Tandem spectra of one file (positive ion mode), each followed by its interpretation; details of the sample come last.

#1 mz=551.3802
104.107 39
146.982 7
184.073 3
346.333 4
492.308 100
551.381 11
Mass differences fit C3H9N to 492.308. By mass alone: 104.107 C5H14NO+. Often a marker: 104.107 (choline); isomers are possible. Retention time: 7.7 min.

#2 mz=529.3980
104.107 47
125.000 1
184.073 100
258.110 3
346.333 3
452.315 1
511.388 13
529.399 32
Mass differences fit H2O to 511.388. Candidate ion formulas, none certain: C32H53N2O4+ (89% of fragment height). The first would be C32H52N2O4 as [M+H]+. If C32H53N2O4+: fragment formulas: 511.388 C32H51N2O3+, 104.107 C5H14NO+. Retention time: 7.7 min.

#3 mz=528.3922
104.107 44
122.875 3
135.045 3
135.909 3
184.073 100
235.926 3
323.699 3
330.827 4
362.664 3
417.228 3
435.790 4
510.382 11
Mass differences fit H2O to 510.382. By mass alone: 104.107 C5H14NO+. Often a marker: 104.107 (choline); isomers are possible. Retention time: 7.7 min.

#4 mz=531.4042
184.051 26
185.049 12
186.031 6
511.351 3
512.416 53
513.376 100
Ion formula probably C33H55O5+. A better scan would help confirm this. Some main peaks are unassigned, so the spectrum may be mixed. Retention time: 7.7 min.

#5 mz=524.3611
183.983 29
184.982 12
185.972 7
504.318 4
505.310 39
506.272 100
The ion is C26H53NO7P+. What was isolated is the M+2 isotope of that ion. Retention time: 7.7 min.

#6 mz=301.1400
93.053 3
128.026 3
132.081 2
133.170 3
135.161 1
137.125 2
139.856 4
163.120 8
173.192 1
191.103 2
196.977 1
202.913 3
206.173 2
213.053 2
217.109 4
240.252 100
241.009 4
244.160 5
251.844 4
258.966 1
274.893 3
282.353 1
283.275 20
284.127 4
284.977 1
The ion is C16H22NaO4+. This ion alone may not settle the call. Some main peaks are unassigned, so the spectrum may be mixed. Retention time: 7.8 min.

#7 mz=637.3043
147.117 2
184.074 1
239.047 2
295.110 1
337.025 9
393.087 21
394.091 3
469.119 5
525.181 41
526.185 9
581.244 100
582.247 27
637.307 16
Ion formula probably C33H51O8P2+. Estimated probability 0.58. Retention time: 7.8 min.
Peaks: 337.025 C11H15O8P2+; 393.087 C15H23O8P2+; 469.119 C21H27O8P2+; 525.181 C25H35O8P2+; 581.244 C29H43O8P2+; 637.307 C33H51O8P2+ (precursor)
Possible structures for C33H50O8P2 [M+H]+ (probability): CC(C)(C)c1ccc(OP2(=O)OCC3(CO2)COP(=O)(Oc2ccc(C(C)(C)C)cc2C(C)(C)C)OC3)c(C(C)(C)C)c1: 47%; not listed: 53%

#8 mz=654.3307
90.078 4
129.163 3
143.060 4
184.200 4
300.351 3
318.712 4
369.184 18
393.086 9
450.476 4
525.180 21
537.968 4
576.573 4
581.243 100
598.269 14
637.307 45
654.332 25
Ion formula probably C33H54NO8P2+. Estimated probability 0.58. Retention time: 7.8 min.
Peaks: 393.086 C15H23O8P2+; 525.180 C25H35O8P2+; 581.243 C29H43O8P2+; 598.269 C29H46NO8P2+; 654.332 C33H54NO8P2+ (precursor)
Possible structures for C33H50O8P2 [M+NH4]+ (probability): CC(C)(C)c1ccc(OP2(=O)OCC3(CO2)COP(=O)(Oc2ccc(C(C)(C)C)cc2C(C)(C)C)OC3)c(C(C)(C)C)c1: 33%; not listed: 67%

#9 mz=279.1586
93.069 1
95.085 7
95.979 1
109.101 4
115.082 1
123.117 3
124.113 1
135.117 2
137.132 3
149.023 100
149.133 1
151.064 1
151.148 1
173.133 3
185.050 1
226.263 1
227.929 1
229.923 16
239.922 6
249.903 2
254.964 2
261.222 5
Likely formula C16H22O4 ([M+H]+, ion C16H23O4+). Likely class: Benzene and substituted derivatives. Estimated probability 0.96. Retention time: 7.9 min.
Peaks: 95.085 C7H11+; 109.101 C8H13+; 149.023 C8H5O3+
Possible structures for C16H22O4 [M+H]+ (probability): Dibutyl phthalate, CCCCOC(=O)c1ccccc1C(=O)OCCCC: 30%; Diisobutyl phthalate, CC(C)COC(=O)c1ccccc1C(=O)OCC(C)C: 7%; MEHP, CCCCC(CC)COC(=O)c1ccccc1C(=O)O: 5%; not listed: 58%

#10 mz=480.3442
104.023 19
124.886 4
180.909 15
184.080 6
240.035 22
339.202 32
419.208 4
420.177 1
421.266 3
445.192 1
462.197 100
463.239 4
The ion is C24H51NO6P+. A better scan would help confirm this. Some main peaks are unassigned, so the spectrum may be mixed. Retention time: 8.1 min.

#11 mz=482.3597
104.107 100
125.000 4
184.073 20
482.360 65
Likely the lipid LPC O-16:0 (C24H52NO6P, [M+H]+). Estimated probability 0.84. Retention time: 8.2 min.
Peaks: 104.107 C5H14NO+; 184.073 C5H15NO4P+; 482.360 C24H53NO6P+ (precursor)

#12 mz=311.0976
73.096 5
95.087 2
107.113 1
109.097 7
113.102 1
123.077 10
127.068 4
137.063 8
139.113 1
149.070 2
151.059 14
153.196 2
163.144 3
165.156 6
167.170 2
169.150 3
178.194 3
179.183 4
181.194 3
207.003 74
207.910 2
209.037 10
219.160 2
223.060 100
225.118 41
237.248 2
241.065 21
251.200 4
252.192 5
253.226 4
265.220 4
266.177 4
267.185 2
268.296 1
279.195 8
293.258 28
Reads as siloxane background ion. A better scan would help confirm this. Estimated probability 0.93. Retention time: 8.2 min.

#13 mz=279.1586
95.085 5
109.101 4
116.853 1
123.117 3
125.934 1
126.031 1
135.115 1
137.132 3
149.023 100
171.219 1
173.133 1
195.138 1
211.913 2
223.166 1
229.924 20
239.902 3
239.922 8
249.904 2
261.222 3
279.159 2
Likely formula C16H22O4 ([M+H]+, ion C16H23O4+). Likely class: Benzene and substituted derivatives. Estimated probability 0.95. Retention time: 8.3 min.
Peaks: 95.085 C7H11+; 109.101 C8H13+; 149.023 C8H5O3+; 279.159 C16H23O4+ (precursor)
Possible structures for C16H22O4 [M+H]+ (probability): Dibutyl phthalate, CCCCOC(=O)c1ccccc1C(=O)OCCCC: 30%; Diisobutyl phthalate, CC(C)COC(=O)c1ccccc1C(=O)OCC(C)C: 7%; MEHP, CCCCC(CC)COC(=O)c1ccccc1C(=O)O: 5%; not listed: 58%

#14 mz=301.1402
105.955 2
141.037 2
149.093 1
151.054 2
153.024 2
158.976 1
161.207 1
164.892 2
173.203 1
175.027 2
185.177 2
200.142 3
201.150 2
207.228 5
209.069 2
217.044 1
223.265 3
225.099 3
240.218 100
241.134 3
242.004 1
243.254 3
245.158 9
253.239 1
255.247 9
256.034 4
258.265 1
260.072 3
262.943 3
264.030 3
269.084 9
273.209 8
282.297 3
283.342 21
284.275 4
Ion formula probably C16H22NaO4+. A better scan would help confirm this. Some main peaks are unassigned, so the spectrum may be mixed. Retention time: 8.5 min.

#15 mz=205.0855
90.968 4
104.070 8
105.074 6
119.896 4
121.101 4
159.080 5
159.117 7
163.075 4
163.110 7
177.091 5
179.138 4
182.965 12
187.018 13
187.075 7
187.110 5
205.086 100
Ion formula probably C12H13O3+. A better scan would help confirm this. Retention time: 8.5 min.

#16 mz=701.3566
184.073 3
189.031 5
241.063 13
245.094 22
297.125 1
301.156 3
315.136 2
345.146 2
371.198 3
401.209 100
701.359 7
Ion formula probably C35H59O10P2+. Estimated probability 0.75. Retention time: 8.5 min.
Peaks: 189.031 C7H10O4P+; 241.063 C11H14O4P+; 245.094 C11H18O4P+; 401.209 C20H34O6P+; 701.359 C35H59O10P2+ (precursor)

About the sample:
Organism or sample type: Homo sapiens
Acquired on: LTQ Velos ETD
Material: blood plasma
Method: LC-MS/MS lipidomics positive mode
Clinical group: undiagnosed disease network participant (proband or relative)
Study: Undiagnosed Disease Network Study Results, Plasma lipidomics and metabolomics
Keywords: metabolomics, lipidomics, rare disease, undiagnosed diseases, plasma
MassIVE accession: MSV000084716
